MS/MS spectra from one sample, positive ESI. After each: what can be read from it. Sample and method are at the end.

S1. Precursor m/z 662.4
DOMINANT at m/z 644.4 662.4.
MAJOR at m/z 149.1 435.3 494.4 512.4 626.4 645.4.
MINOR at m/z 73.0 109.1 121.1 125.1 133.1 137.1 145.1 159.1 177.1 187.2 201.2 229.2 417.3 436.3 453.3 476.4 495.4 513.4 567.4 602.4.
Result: Likely formula C37H59NO9 ([M+H]+, ion C37H60NO9+). Likely class: Steroids and steroid derivatives. Observed at 211 s.
Possible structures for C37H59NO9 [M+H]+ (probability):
- CC(=O)NC(C)(C)C1OC23OC1CC(C)C2C1(C)CCC24CC25CCC(OC2OCC(O)C(O)C2O)C(C)(C)C5CCC4C1(C)C3O (in silico), p=0.07
- CC(=O)OC(C1CC(C)C2=C(CC3(N)C4CCC5C(C)(C)C(OC6OCC(O)C(O)C6O)CCC56C(C)C46CCC23C)O1)C(C)(C)O, p=0.05
- something else, p=0.88

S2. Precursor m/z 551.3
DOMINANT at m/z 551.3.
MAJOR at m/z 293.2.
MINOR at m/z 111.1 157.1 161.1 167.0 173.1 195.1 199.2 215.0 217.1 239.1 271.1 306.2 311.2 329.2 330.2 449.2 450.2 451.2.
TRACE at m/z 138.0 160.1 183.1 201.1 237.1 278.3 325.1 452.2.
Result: Tentative composition C30H40NaO8+. This ion alone may not settle the call. Observed at 231 s.

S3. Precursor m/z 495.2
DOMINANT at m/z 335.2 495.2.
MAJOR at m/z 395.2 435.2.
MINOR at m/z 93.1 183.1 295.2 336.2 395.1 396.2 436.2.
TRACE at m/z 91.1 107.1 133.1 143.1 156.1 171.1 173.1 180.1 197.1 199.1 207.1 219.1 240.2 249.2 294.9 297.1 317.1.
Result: Tentative composition C27H36NaO7+. Observed at 216 s.
Possible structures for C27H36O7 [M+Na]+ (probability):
- Malayenolide D, CC(=O)OC1CC2OC2(C)C2CC3=C(C)C(=O)OC3C=C(C)CCC(OC(=O)C=C(C)C)C12C, p=0.20
- something else, p=0.80

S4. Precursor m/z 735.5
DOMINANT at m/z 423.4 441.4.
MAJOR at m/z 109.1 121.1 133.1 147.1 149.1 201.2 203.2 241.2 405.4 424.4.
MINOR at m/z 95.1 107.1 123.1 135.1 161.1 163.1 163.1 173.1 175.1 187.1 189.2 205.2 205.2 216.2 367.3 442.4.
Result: Tentative composition C41H67O11+. Observed at 149 s.

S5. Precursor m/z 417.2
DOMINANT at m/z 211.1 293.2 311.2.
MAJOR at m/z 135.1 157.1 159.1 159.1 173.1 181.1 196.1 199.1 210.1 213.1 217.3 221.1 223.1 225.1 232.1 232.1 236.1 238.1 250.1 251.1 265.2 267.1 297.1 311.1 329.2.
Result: Tentative composition C24H33O6+. Observed at 223 s.
Possible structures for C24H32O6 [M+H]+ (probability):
- Desonide, CC1(C)OC2CC3C4CCC5=CC(=O)C=CC5(C)C4C(O)CC3(C)C2(C(=O)CO)O1, p=0.26
- something else, p=0.74

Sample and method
Acquired on: Maxis II HD Bruker q-TOF
Run type: standard
Dataset: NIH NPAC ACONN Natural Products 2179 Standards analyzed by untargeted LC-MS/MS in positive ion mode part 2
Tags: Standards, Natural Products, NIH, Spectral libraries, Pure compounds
